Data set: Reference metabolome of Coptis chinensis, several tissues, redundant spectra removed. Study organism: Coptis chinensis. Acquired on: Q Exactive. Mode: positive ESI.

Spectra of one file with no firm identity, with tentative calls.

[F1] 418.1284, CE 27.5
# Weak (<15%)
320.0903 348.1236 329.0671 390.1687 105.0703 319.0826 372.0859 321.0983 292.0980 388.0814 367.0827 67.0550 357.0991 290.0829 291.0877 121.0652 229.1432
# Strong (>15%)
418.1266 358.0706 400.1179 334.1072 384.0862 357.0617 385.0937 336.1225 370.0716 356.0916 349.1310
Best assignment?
C24H20NO6+; most likely C24H19NO6 as [M+H]+. No structure assigned. (p = 0.74).
Peak formulas, by exact mass: 105.0703 = C8H9+; 292.0980 = C18H14NO3+; 334.1072 = C20H16NO4+; 336.1225 = C20H18NO4+; 348.1236 = C21H18NO4+; 349.1310 = C21H19NO4+•; 356.0916 = C22H14NO4+; 358.0706 = C21H12NO5+; 370.0716 = C22H12NO5+; 372.0859 = C22H14NO5+; 384.0862 = C23H14NO5+; 385.0937 = C23H15NO5+•; 388.0814 = C22H14NO6+; 400.1179 = C24H18NO5+; 418.1266 = C24H20NO6+ precursor

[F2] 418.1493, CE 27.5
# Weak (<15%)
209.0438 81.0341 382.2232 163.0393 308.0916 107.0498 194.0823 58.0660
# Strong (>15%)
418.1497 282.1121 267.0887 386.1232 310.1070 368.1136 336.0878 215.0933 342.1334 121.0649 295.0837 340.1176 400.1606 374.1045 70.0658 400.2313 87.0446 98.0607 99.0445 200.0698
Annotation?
C21H24NO8+; most likely C21H23NO8 as [M+H]+. No structure assigned. (p = 0.79).
Peak formulas, by exact mass: 58.0660 = C3H8N+; 70.0658 = C4H8N+; 81.0341 = C5H5O+; 87.0446 = C4H7O2+; 98.0607 = C5H8NO+; 99.0445 = C5H7O2+; 107.0498 = C7H7O+; 121.0649 = C8H9O+; 163.0393 = C9H7O3+; 194.0823 = C10H12NO3+; 200.0698 = C12H10NO2+; 209.0438 = C10H9O5+; 215.0933 = C13H13NO2+•; 267.0887 = C16H13NO3+•; 282.1121 = C17H16NO3+; 295.0837 = C17H13NO4+•; 308.0916 = C18H14NO4+; 310.1070 = C18H16NO4+; 336.0878 = C19H14NO5+; 340.1176 = C19H18NO5+; 342.1334 = C19H20NO5+; 368.1136 = C20H18NO6+; 386.1232 = C20H20NO7+; 418.1497 = C21H24NO8+ precursor

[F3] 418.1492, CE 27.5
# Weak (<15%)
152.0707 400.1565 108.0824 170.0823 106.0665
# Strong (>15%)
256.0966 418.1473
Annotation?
Ion formula probably C21H24NO8+. (p = 0.86).
Peak formulas, by exact mass: 152.0707 = C8H10NO2+; 256.0966 = C15H14NO3+; 418.1473 = C21H24NO8+ precursor
Possible structures for C21H23NO8 [M+H]+ (probability): 0.11 COc1cc(C=CC(=O)c2ccccn2)ccc1OC1OC(CO)C(O)C(O)C1O; 0.89 none of these
